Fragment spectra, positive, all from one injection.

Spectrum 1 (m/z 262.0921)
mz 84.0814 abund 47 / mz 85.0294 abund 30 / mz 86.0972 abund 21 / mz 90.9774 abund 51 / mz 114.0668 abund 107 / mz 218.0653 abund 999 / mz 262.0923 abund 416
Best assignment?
[M+Na]+ of C9H13N5O3, probably Dihydrobiopterin, CC(O)C(O)C1=Nc2c([nH]c(N)nc2=O)NC1. tR 0.6 min.
Assigned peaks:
- 262.0923: C9H13N5NaO3+ (precursor)
- 218.0653: C7H9N5NaO2+
- 114.0668: C4H8N3O+
- 84.0814: C5H10N+
Ranked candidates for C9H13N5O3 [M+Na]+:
- 74% Dihydrobiopterin, CC(O)C(O)C1=Nc2c([nH]c(N)nc2=O)NC1
- 26% none of these

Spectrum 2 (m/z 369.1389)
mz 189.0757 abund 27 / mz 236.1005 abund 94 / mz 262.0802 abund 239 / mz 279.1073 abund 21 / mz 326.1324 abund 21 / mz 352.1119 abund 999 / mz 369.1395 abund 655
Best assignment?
Losses from the precursor: NH3 to 352.1119. Formula candidates: C13H22N4NaO7+, score 0.63. Top candidate: [M+Na]+ of C13H22N4O7. If C13H22N4NaO7+: main product ions: 352.1119 C13H19N3NaO7+, 262.0802 C10H13N3NaO4+, 236.1005 C9H15N3NaO3+. tR 0.8 min.

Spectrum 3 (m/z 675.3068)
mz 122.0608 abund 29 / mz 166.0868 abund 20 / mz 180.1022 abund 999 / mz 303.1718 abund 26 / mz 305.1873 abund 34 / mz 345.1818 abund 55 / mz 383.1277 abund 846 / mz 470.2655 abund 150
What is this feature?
Formula candidates: C41H43N2O7+, score 0.17. tR 6.0 min.

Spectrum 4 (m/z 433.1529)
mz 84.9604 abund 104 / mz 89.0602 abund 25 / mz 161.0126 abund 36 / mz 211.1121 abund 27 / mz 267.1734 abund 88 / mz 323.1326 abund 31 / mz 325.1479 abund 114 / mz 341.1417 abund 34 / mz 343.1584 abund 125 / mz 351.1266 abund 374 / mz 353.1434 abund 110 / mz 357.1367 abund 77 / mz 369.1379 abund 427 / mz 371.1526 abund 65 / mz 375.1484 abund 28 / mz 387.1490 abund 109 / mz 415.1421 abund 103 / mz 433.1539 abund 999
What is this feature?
Losses from the precursor: H2O to 415.1421, CH2O2 to 387.1490, CH2O2 + H2O to 369.1379. Fragments with one fitting formula: 89.0602 C4H9O2+. tR 5.7 min.

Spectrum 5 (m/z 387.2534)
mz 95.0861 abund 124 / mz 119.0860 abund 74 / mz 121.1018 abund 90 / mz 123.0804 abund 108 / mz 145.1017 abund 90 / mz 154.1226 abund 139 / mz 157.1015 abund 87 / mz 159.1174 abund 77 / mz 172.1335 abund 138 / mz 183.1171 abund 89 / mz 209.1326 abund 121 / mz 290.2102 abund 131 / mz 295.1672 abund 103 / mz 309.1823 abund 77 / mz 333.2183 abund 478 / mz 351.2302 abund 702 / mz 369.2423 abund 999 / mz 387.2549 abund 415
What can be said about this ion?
Ion formula C24H35O4+; adduct and structure open. tR 6.0 min.

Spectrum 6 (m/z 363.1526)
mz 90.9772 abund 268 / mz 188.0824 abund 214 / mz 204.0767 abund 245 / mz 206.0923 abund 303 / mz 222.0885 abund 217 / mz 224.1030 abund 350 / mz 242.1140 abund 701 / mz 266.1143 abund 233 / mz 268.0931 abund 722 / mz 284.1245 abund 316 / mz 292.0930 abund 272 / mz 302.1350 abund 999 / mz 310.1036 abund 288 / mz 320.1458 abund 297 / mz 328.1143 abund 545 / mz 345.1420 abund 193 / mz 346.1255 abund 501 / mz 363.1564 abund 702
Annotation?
Losses from the precursor: NH3 to 346.1255, H2O to 345.1420. tR 0.6 min.

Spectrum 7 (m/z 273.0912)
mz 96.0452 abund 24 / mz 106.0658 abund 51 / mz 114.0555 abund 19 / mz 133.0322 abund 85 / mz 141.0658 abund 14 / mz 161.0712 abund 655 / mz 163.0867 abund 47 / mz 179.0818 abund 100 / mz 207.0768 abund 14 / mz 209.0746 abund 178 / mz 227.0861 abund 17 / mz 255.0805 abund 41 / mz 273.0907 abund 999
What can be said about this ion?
Likely formula C11H16N2O4S ([M+H]+, ion C11H17N2O4S+). tR 2.9 min.
Assigned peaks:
- 273.0907: C11H17N2O4S+ (precursor)
- 255.0805: C11H15N2O3S+
- 209.0746: C10H13N2OS+
- 179.0818: C9H11N2O2+
- 163.0867: C9H11N2O+
- 161.0712: C9H9N2O+
- 133.0322: C5H9O2S+
- 106.0658: C7H8N+

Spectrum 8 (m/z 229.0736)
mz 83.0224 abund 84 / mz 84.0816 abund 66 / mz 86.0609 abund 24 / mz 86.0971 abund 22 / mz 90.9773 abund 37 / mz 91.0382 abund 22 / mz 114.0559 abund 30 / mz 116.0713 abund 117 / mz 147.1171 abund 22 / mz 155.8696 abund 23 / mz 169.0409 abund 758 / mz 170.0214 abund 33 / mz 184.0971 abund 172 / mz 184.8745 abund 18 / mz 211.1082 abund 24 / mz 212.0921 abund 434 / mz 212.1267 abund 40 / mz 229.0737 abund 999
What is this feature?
Fragments with one fitting formula: 116.0713 C5H10NO2+, 84.0816 C5H10N+. tR 0.9 min.

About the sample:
Organism: Mus musculus
Instrument: Q Exactive
Extract: methanol-water (4:1)
Method: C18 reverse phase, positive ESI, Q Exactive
Health: healthy
Material: feces
Title: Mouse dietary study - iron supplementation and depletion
